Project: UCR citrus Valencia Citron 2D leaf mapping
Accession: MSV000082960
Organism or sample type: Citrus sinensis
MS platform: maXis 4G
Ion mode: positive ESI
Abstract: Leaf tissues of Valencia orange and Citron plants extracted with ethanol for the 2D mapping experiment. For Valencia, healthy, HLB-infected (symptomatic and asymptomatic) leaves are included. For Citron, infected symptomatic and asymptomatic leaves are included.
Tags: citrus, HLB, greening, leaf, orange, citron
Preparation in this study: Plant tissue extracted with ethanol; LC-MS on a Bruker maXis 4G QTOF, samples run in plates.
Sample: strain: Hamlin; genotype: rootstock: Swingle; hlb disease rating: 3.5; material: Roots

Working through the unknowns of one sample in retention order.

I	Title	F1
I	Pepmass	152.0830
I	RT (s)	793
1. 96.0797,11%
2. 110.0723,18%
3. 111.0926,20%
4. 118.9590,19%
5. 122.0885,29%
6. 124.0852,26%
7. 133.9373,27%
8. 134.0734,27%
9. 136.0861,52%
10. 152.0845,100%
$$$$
Ion formula probably C7H10N3O+. This scan alone may not settle the call.

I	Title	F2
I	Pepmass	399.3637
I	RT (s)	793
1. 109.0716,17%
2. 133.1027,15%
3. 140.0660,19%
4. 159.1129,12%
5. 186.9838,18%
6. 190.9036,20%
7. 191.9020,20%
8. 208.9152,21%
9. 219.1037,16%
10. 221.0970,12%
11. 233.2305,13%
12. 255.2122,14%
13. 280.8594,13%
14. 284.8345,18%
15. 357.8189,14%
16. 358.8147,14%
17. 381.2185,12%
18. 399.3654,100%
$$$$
Ion formula probably C28H47O+. This scan alone may not settle the call. Much of the strong signal is not assigned to this ion.

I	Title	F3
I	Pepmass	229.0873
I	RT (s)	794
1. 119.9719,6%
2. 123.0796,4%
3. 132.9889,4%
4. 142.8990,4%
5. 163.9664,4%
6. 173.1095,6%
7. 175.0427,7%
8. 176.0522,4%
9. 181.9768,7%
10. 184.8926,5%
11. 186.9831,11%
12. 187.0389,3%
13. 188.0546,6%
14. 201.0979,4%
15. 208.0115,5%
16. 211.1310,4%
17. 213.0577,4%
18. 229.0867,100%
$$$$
Composition C14H13O3+; not identified further. This scan alone may not settle the call.

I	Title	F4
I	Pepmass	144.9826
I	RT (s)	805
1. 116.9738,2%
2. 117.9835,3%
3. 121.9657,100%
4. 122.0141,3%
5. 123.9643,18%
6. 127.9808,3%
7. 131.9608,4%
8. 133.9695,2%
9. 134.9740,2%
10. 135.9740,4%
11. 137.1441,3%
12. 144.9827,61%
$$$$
Likely inorganic or metal-containing ion. Estimated probability 0.80.

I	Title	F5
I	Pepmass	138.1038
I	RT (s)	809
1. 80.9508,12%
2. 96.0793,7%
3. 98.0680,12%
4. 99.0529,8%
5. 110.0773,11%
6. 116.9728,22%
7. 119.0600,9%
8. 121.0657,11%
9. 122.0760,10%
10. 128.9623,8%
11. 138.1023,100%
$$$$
Ion formula probably C7H12N3+. This scan alone may not settle the call.

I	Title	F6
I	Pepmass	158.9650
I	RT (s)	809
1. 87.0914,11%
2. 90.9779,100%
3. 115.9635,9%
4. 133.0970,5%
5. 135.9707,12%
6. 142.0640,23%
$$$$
Probably not a sample metabolite as such: salt cluster ion, C2H2O4Na3+. This scan alone may not settle the call. Estimated probability 0.95.

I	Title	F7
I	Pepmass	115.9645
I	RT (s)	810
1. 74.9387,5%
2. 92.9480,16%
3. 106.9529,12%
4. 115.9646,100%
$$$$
Likely inorganic or metal-containing ion. This scan alone may not settle the call. Estimated probability 0.76.

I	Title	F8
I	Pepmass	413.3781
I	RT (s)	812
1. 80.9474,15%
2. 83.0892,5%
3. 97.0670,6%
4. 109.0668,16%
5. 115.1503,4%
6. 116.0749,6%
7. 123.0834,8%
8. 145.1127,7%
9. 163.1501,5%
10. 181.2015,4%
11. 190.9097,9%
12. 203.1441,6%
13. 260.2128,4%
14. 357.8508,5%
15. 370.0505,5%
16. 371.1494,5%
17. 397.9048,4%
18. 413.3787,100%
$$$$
Ion formula probably C29H49O+. This scan alone may not settle the call.

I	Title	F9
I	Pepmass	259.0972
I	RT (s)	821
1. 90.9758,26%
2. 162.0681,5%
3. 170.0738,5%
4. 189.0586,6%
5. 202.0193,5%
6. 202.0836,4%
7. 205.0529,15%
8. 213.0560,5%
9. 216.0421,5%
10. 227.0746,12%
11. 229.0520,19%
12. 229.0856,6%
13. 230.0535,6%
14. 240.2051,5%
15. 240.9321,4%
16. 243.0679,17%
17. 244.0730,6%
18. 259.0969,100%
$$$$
Ion formula probably C15H15O4+. This scan alone may not settle the call.

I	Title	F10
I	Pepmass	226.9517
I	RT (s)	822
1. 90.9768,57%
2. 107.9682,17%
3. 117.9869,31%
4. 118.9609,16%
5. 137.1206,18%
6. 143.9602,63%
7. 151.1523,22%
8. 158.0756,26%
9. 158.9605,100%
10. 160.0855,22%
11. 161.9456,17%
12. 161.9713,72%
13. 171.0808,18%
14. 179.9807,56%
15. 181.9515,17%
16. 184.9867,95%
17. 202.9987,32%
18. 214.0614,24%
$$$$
Likely inorganic or metal-containing ion. This scan alone may not settle the call. Estimated probability 0.78.

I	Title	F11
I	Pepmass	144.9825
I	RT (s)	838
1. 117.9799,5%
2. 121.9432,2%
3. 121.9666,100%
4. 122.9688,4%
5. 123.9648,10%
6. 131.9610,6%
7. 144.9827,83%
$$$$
Likely inorganic or metal-containing ion. Estimated probability 0.80.

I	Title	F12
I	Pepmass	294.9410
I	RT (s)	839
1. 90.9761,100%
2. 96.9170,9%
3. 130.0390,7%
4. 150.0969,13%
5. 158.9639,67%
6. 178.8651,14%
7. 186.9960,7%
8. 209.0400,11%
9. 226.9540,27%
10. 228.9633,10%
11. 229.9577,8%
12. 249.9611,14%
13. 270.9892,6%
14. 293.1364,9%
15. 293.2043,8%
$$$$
Likely inorganic or metal-containing ion. Estimated probability 0.80.

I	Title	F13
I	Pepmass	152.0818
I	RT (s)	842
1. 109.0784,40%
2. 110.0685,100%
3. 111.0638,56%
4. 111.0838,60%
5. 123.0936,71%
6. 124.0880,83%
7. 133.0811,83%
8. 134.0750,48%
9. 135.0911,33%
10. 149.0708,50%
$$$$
Ion formula probably C7H10N3O+.

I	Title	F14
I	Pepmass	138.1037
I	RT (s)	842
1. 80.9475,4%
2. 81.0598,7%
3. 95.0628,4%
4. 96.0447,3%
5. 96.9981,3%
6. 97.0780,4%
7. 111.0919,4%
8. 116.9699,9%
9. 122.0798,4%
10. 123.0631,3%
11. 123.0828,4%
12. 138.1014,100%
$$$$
Ion formula probably C7H12N3+. This scan alone may not settle the call.

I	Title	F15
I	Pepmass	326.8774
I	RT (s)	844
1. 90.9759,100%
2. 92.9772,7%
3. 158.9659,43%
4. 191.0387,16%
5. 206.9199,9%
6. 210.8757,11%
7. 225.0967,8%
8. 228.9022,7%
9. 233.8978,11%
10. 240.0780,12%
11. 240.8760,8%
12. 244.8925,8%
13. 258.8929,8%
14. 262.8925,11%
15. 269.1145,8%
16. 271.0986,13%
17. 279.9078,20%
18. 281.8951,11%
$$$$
Likely inorganic or metal-containing ion. This scan alone may not settle the call. Estimated probability 0.76.

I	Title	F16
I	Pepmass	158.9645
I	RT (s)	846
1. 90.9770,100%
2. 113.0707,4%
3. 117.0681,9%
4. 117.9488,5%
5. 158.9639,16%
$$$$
Likely inorganic or metal-containing ion. Estimated probability 0.80.

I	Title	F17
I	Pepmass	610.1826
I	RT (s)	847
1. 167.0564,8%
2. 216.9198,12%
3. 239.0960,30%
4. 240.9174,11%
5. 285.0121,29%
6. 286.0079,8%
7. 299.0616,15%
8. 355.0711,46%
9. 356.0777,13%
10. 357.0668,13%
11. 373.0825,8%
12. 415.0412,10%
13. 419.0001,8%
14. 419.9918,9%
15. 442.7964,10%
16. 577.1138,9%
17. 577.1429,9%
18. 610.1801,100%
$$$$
Likely siloxane background ion. This scan alone may not settle the call. Estimated probability 0.93.

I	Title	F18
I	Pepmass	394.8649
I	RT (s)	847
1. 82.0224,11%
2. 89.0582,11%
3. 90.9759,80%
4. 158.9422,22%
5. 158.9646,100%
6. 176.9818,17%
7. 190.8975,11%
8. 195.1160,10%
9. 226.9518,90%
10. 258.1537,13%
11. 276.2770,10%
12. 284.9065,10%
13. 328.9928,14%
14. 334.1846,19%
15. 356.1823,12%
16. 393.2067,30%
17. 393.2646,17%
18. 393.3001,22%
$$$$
Likely inorganic or metal-containing ion. This scan alone may not settle the call. Estimated probability 0.77.

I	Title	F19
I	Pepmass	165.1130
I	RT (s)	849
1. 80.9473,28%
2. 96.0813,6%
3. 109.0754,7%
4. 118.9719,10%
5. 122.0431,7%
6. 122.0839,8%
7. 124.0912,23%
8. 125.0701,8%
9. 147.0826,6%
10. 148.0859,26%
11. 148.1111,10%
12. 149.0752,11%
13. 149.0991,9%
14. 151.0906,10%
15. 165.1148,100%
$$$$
Ion formula probably C8H13N4+. This scan alone may not settle the call.

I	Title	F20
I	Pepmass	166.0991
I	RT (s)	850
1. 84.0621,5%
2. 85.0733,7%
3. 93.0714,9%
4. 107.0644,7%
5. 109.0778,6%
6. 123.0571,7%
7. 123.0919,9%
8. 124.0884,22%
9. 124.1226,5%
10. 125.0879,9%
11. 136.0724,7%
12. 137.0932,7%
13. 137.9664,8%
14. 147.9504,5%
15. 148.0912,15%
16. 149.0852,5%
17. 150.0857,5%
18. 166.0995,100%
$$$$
Losses from the precursor: C2H2O to 124.0884. Low-mass fragments fit 123.0919 C7H11N2+. No formula scored well. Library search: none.

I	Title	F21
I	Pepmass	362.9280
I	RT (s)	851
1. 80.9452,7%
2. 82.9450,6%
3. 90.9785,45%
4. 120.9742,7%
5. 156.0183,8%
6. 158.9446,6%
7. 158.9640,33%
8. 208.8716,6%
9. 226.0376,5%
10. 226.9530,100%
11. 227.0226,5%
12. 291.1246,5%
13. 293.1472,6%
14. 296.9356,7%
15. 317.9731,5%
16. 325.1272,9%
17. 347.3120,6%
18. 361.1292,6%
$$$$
Likely inorganic or metal-containing ion. Estimated probability 0.80.

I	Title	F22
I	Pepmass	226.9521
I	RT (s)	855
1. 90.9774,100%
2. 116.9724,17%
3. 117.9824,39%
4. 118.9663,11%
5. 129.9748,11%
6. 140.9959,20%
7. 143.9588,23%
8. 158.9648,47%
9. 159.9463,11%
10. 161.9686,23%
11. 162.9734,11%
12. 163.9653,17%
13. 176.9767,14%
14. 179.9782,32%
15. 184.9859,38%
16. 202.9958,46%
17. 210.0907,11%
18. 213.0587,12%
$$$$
Likely inorganic or metal-containing ion. This scan alone may not settle the call. Estimated probability 0.78.

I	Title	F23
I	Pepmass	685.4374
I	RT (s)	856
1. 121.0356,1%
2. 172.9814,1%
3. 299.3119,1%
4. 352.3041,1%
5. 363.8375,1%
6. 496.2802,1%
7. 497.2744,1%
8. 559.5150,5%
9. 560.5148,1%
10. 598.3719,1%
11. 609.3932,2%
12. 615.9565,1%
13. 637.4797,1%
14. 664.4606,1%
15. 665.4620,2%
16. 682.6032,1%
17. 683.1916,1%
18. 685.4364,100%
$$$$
Ion formula probably C42H63NaO4P+. This ion alone may not settle the call.

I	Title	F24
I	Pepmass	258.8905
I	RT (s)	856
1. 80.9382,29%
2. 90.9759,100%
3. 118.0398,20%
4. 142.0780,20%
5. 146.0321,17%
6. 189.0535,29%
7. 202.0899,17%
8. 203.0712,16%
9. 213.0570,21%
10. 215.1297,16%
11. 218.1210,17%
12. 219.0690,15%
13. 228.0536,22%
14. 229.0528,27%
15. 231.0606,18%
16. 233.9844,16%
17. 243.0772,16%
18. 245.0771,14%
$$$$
Probably not a sample metabolite as such: salt cluster ion, CH5O4Cl2Na3K+. This scan alone may not settle the call. Estimated probability 0.93.

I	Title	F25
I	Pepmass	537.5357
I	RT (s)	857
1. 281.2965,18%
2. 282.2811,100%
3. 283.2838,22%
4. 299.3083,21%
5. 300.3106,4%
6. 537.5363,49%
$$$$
Tentatively N-[2-(hexadecanoylamino)ethyl]hexadecanamide, CCCCCCCCCCCCCCCC(=O)NCCNC(=O)CCCCCCCCCCCCCCC or a related isomer (C34H68N2O2, [M+H]+). Class: Fatty Acyls. Estimated probability 0.68.
Peaks: 281.2965 C18H37N2+; 282.2811 C18H36NO+; 537.5363 C34H69N2O2+ (precursor)
Structure candidates for C34H68N2O2 [M+H]+, most likely first: N-[2-(hexadecanoylamino)ethyl]hexadecanamide, CCCCCCCCCCCCCCCC(=O)NCCNC(=O)CCCCCCCCCCCCCCC (0.68); none of these (0.32)
